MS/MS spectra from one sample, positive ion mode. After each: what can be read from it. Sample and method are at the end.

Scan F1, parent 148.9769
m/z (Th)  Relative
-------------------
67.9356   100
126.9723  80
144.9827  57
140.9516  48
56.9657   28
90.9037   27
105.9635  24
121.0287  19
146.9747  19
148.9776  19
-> Reads as inorganic or metal-containing ion. Estimated probability 0.80. Retention 12.0 min.

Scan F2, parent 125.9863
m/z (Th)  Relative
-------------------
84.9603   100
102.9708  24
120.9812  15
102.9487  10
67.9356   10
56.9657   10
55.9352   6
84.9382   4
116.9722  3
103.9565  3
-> Reads as inorganic or metal-containing ion. Estimated probability 0.80. Retention 12.5 min.

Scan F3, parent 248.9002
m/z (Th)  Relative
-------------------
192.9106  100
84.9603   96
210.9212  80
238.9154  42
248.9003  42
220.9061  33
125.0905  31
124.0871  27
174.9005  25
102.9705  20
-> Reads as inorganic or metal-containing ion. Estimated probability 0.80. Retention 12.0 min.

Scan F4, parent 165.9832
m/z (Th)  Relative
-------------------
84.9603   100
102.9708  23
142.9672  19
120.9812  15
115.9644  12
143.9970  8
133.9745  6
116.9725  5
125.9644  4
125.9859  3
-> Reads as inorganic or metal-containing ion. Estimated probability 0.80. Retention 12.1 min.

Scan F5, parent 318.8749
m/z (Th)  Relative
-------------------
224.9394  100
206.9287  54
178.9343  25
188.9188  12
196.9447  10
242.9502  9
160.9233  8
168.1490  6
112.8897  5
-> Reads as inorganic or metal-containing ion. Estimated probability 0.80. Retention 12.1 min.

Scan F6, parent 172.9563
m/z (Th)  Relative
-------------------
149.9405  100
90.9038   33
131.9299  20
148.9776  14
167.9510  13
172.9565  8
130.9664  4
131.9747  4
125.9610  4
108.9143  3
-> Reads as inorganic or metal-containing ion. Estimated probability 0.80. Retention 12.0 min.

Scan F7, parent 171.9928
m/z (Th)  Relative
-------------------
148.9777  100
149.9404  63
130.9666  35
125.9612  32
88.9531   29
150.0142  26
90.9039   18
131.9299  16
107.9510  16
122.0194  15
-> Reads as inorganic or metal-containing ion. Estimated probability 0.80. Retention 12.1 min.

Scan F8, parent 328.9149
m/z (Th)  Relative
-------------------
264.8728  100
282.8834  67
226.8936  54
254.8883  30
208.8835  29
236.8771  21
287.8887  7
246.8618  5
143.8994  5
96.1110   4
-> Reads as inorganic or metal-containing ion. Estimated probability 0.80. Retention 12.0 min.

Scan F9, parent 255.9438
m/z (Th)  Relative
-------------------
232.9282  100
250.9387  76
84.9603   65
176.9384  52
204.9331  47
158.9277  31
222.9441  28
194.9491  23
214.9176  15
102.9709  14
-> Reads as inorganic or metal-containing ion. Estimated probability 0.80. Retention 12.1 min.

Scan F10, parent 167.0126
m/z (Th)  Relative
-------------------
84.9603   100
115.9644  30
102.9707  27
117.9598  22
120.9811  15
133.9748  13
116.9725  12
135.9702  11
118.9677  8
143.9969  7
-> Reads as inorganic or metal-containing ion. Estimated probability 0.80. Retention 12.0 min.

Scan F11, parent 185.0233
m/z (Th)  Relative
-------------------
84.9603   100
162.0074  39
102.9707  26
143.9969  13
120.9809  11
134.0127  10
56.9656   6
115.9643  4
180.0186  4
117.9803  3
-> Probably not a sample metabolite as such: calcium adduct ion, CaC5H9N2O3+. Estimated probability 0.93. Retention 12.1 min.

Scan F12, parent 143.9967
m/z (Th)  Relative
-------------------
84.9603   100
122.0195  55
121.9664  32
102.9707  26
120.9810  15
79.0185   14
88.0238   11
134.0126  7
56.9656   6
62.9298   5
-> Reads as inorganic or metal-containing ion. Estimated probability 0.80. Retention 12.1 min.

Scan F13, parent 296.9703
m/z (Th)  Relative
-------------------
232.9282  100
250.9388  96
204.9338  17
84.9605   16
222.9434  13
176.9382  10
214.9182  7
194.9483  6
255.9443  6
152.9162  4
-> Reads as inorganic or metal-containing ion. Estimated probability 0.80. Retention 12.1 min.

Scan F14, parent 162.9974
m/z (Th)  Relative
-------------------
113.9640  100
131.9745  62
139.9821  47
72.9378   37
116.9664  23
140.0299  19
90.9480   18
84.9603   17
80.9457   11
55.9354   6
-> Reads as inorganic or metal-containing ion. Estimated probability 0.80. Retention 12.2 min.

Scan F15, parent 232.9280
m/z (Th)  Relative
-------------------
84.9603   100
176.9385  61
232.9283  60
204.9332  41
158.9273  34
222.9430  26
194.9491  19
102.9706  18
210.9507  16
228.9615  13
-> Reads as inorganic or metal-containing ion. Estimated probability 0.80. Retention 12.1 min.

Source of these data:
Organism or sample type: Rattus norvegicus
MS platform: Q Exactive
Material: feces
Latitude and longitude as deposited: 42.06 N, 87.67 W
Strain: Sprague Dawley
Treatment: control diet
Extract: methanol-water methanol-water (1:1)
Time: time point 2
Method: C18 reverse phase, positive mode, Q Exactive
Dataset: ONR Primary - Stool and Plasma
